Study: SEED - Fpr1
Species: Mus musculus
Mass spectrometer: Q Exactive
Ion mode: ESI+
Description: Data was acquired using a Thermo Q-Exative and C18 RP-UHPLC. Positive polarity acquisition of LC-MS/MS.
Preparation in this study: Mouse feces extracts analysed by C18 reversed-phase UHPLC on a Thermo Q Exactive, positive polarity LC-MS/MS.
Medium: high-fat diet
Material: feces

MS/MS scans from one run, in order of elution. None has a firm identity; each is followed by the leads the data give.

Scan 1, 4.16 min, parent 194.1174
58.0656 = 16% = C3H8N+ (C8H8O2 lost), 107.0490 = 3% = C7H7O+ (C4H9NO lost), 111.9683 = 2%, 116.9674 = 1%, 135.0441 = 52% = C8H7O2+ (C3H9N lost), 136.0478 = 3%, 194.1176 = 100% = precursor
Annotation?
[M]+ of C11H16NO2; best candidate, uncertain: (4-carboxyphenyl)methyl-trimethylazanium, C[N+](C)(C)Cc1ccc(C(=O)O)cc1.
Chance of each structure for C11H16NO2 [M]+: (4-carboxyphenyl)methyl-trimethylazanium, C[N+](C)(C)Cc1ccc(C(=O)O)cc1 58%; (3-carboxyphenyl)methyl-trimethylazanium, C[N+](C)(C)Cc1cccc(C(=O)O)c1 6%; other 36%

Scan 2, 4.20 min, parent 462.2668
95.0856 = 12% = C7H11+, 107.0855 = 13% = C8H11+, 119.0857 = 15% = C9H11+, 126.0220 = 100% = C2H8NO3S+, 145.1012 = 11% = C11H13+, 159.1170 = 23% = C12H15+, 185.1330 = 14% = C14H17+, 199.1481 = 21% = C15H19+, 208.0640 = 20% = C7H14NO4S+, 209.1330 = 33% = C16H17+, 211.1480 = 10% = C16H19+, 213.1642 = 21% = C16H21+, 227.1434 = 30% = C16H19O+, 227.1790 = 23% = C17H23+, 319.2419 = 49% = C24H31+ (C2H9NO4S lost), 337.2521 = 68% = C24H33O+ (C2H7NO3S lost), 338.2549 = 11%, 462.2673 = 75% = precursor
Best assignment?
Tentative composition C26H40NO4S+. May be an in-source fragment.

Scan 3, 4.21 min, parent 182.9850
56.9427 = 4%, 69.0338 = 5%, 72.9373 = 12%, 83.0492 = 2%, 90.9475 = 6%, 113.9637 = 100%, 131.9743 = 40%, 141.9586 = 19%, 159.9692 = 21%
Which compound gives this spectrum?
Likely inorganic or metal-containing ion.

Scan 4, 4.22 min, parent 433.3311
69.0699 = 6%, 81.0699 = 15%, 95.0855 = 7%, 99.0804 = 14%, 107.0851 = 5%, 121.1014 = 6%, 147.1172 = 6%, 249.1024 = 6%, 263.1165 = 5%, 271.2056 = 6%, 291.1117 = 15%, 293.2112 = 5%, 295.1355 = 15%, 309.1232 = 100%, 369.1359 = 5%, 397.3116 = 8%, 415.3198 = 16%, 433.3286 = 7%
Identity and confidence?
Tentative composition C27H45O4+. Some main peaks are unassigned, so the spectrum may be mixed.

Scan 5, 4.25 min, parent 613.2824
126.0219 = 38% = C2H8NO3S+, 159.1169 = 6% = C12H15+, 180.1019 = 23% = C10H14NO2+, 181.1053 = 12% = C11H17S+, 199.1480 = 7% = C15H19+, 208.0638 = 13% = C7H14NO4S+, 209.1325 = 15%, 213.1638 = 8% = C16H21+, 227.1434 = 16% = C16H19O+, 227.1783 = 6%, 319.2419 = 23%, 337.2522 = 47%, 338.2562 = 6%, 462.2672 = 100%, 463.2705 = 12%, 480.2777 = 31%, 498.2881 = 17%, 516.2982 = 6% = C26H46NO7S+ (H3NO3S lost)
Annotation?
The ion is C26H49N2O10S2+.

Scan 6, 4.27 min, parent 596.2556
126.0219 = 79% = C2H8NO3S+, 147.1168 = 7% = C11H15+, 159.1170 = 11% = C12H15+, 199.1481 = 13% = C15H19+, 208.0638 = 24% = C7H14NO4S+, 209.1325 = 25% = C16H17+, 211.1480 = 8% = C16H19+, 213.1634 = 12% = C16H21+, 227.1435 = 22% = C16H19O+, 227.1786 = 10% = C17H23+, 241.1944 = 8% = C18H25+, 319.2415 = 30% = C24H31+, 337.2522 = 69% = C24H33O+, 338.2560 = 9%, 462.2672 = 100%, 463.2717 = 13%, 464.2827 = 8%, 480.2769 = 14%
Identity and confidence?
The ion is C26H46NO10S2+.

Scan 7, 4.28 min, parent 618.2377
148.0039 = 100% = C2H7NNaO3S+, 337.2513 = 2%, 359.2345 = 5%, 377.2455 = 3%, 395.2557 = 27%, 484.2483 = 16%, 502.2594 = 20% = C25H42O8S+•, 520.2700 = 24% = C26H43NNaO6S+ (H2O4S lost), 538.2783 = 5%
Best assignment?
Tentatively 3-Sulfocholyltaurine, CC(CCC(=O)NCCS(=O)(=O)O)C1CCC2C3C(O)CC4CC(OS(=O)(=O)O)CCC4(C)C3CC(O)C12C or a related isomer (C26H45NO10S2, [M+Na]+).
Chance of each structure for C26H45NO10S2 [M+Na]+: 3-Sulfocholyltaurine, CC(CCC(=O)NCCS(=O)(=O)O)C1CCC2C3C(O)CC4CC(OS(=O)(=O)O)CCC4(C)C3CC(O)C12C 14%; CC(CCC(=O)NCCS(=O)(=O)O)C1CCC2C3C(OS(=O)(=O)O)CC4CC(O)CCC4(C)C3CC(O)C12C 9%; CC(CCC(=O)NCCS(=O)(=O)O)C1CCC2C3C(OS(=O)(=O)O)C(O)C4CC(O)CCC4(C)C3CCC12C 7%; other 70%

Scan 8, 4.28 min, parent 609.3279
124.0757 = 10% = C7H10NO+, 164.0707 = 5% = C9H10NO2+, 180.1020 = 100% = C10H14NO2+, 181.1056 = 6%, 182.0814 = 5% = C9H12NO3+, 287.1391 = 4%, 303.1698 = 42% = C17H23N2O3+, 304.1726 = 5%, 317.1479 = 3%, 484.2448 = 6% = C26H34N3O6+ (C7H11NO lost)
Annotation?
Likely formula C33H44N4O7 ([M+H]+, ion C33H45N4O7+).
Chance of each structure for C33H44N4O7 [M+H]+: CCC1=C(C)C(Cc2[nH]c(Cc3[nH]c(CC4NC(=O)C(C)=C4CCO)c(C)c3CCC(=O)O)c(CCC(=O)O)c2C)NC1=O 30%; CC=C1C(=O)NC(Cc2[nH]c(Cc3[nH]c(=CC4NC(=O)C(C)C4CC)c(=CO)c3CCC(=O)O)c(CCC(=O)O)c2C)C1C 4%; CCC1C(=O)NC(Cc2[nH]c(Cc3[nH]c(C=C4NC(=O)C(C)C4CC)c(C)c3CCC(=O)O)c(CCC(=O)O)c2C)C1=CO 4%; other 62%
